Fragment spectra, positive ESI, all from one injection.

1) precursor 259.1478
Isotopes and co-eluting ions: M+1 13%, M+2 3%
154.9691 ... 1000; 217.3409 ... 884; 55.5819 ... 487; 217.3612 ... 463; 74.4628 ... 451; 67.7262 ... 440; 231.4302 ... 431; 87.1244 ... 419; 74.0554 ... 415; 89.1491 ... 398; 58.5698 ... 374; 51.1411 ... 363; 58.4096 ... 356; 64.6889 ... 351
Likely inorganic or metal-containing ion. This scan alone may not settle the call. Confidence 0.78. RT = 11.7 min Collision energy 30.

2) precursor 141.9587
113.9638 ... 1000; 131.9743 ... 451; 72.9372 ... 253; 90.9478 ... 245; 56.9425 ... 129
Likely inorganic or metal-containing ion. Confidence 0.80. RT = 11.7 min Collision energy 30.

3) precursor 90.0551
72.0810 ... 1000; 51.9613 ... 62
Ion formula C3H8NO2+; adduct and structure open. This scan alone may not settle the call. Much of the strong signal is not assigned to this ion. RT = 11.7 min Collision energy 30.

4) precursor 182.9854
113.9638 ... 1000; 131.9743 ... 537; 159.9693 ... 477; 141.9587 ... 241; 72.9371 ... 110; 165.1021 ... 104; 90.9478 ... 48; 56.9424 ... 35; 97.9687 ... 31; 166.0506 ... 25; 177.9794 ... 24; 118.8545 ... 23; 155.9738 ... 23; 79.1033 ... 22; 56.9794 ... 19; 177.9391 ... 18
Likely inorganic or metal-containing ion. Confidence 0.80. RT = 11.8 min Collision energy 30.

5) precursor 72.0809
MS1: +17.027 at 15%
72.0809 ... 1000 (C4H10N+ precursor); 55.0546 ... 415 (C4H7+ loss of NH3); 57.0576 ... 143; 55.0183 ... 9; 53.0390 ... 8; 56.0498 ... 8
Ion formula C4H10N+; adduct and structure open. Possibly formed in the source. Confidence 1.00. RT = 11.7 min Collision energy 30.

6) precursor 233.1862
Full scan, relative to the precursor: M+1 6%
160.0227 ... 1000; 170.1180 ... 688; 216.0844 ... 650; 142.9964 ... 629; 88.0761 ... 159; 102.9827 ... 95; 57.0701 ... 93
Ion formula probably C11H25N2O3+. Much of the strong signal is not assigned to this ion. RT = 11.8 min Collision energy 30.

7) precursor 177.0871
160.0606 ... 1000 (C6H10NO4+ loss of NH3); 177.0871 ... 913 (C6H13N2O4+ precursor); 102.0551 ... 590 (C4H8NO2+ loss of C2H5NO2); 132.0657 ... 488 (C5H10NO3+ loss of CH3NO); 131.0816 ... 431 (C5H11N2O2+ loss of CH2O2); 159.0770 ... 284 (C6H11N2O3+ loss of H2O); 56.0498 ... 136 (C3H6N+); 134.0448 ... 121 (C4H8NO4+ loss of C2H5N); 88.0395 ... 96 (C3H6NO2+ loss of C3H7NO2); 114.0547 ... 29; 148.9772 ... 23; 72.9538 ... 23; 149.1070 ... 17; 52.9451 ... 17
[M+H]+ of C6H12N2O4, probably 2-[2-aminoethyl(carboxymethyl)amino]acetic acid, NCCN(CC(=O)O)CC(=O)O. Likely class: Carboxylic acids and derivatives. Confidence 0.71. RT = 11.7 min Collision energy 30.
Structure candidates for C6H12N2O4 [M+H]+, most likely first: 2-[2-aminoethyl(carboxymethyl)amino]acetic acid, NCCN(CC(=O)O)CC(=O)O: 71%; Ethylenediaminediacetic acid, O=C(O)CNCCNCC(=O)O: 4%; something else: 25%

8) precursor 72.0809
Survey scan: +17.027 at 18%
72.0809 ... 1000 (C4H10N+ precursor); 55.0546 ... 385 (C4H7+ loss of NH3); 57.0577 ... 131; 53.0390 ... 10; 56.0499 ... 8; 55.0182 ... 7
Ion formula C4H10N+; adduct and structure open. Possibly formed in the source. Confidence 1.00. RT = 11.7 min Collision energy 30.

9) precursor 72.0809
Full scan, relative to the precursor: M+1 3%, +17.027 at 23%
72.0809 ... 1000 (C4H10N+ precursor); 55.0546 ... 364 (C4H7+ loss of NH3); 57.0577 ... 129; 56.0498 ... 18 (C3H6N+ loss of CH4); 53.0391 ... 7
Ion formula C4H10N+; adduct and structure open. Possibly formed in the source. Confidence 1.00. RT = 11.6 min Collision energy 30.

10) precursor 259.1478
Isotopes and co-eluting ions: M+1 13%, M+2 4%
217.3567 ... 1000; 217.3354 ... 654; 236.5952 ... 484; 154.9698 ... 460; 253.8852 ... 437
Likely inorganic or metal-containing ion. This scan alone may not settle the call. Confidence 0.78. RT = 11.6 min Collision energy 30.

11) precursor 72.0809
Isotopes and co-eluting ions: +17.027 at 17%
72.0809 ... 1000 (C4H10N+ precursor); 55.0546 ... 308 (C4H7+ loss of NH3); 57.0577 ... 98; 53.0390 ... 8; 56.0498 ... 8; 55.0182 ... 7
Ion formula C4H10N+; adduct and structure open. Possibly formed in the source. Confidence 1.00. RT = 11.6 min Collision energy 30.

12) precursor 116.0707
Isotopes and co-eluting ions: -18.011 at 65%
70.0652 ... 1000 (C4H8N+ loss of CH2O2); 116.0710 ... 256 (C5H10NO2+ precursor); 98.0966 ... 38; 67.7554 ... 24; 67.7597 ... 23; 52.4961 ... 23; 51.5209 ... 22
Ion formula C5H10NO2+; adduct and structure open. Likely class: Carboxylic acids and derivatives. Possibly formed in the source. Confidence 1.00. RT = 11.7 min Collision energy 30.

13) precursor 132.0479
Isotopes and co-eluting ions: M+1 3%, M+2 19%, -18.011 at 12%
61.0110 ... 1000 (C2H5S+ loss of C3H5NO); 90.9035 ... 211; 68.0496 ... 151 (C4H6N+ loss of CH4OS); 59.8176 ... 146; 110.4323 ... 136; 119.7153 ... 134
C5H10NOS+; most likely C5H9NOS as [M+H]+. No structure assigned. Confidence 0.82. RT = 11.7 min Collision energy 30.

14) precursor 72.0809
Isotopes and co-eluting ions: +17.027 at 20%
72.0809 ... 1000 (C4H10N+ precursor); 55.0546 ... 432 (C4H7+ loss of NH3); 57.0577 ... 140; 53.0390 ... 13; 56.0497 ... 10
Ion formula C4H10N+; adduct and structure open. Possibly formed in the source. Confidence 1.00. RT = 11.8 min Collision energy 30.

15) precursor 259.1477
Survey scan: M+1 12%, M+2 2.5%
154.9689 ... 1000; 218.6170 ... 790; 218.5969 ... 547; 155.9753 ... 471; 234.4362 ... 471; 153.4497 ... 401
Likely inorganic or metal-containing ion. This scan alone may not settle the call. Confidence 0.78. RT = 11.6 min Collision energy 30.

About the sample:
Species: Arabidopsis thaliana
MS platform: Thermo Q Exactive HF hybrid Orbitrap
Method: HILIC amide, positive mode
Material: plant tissue
Data set: Arabidopsis Nit1 knockout metabolomics
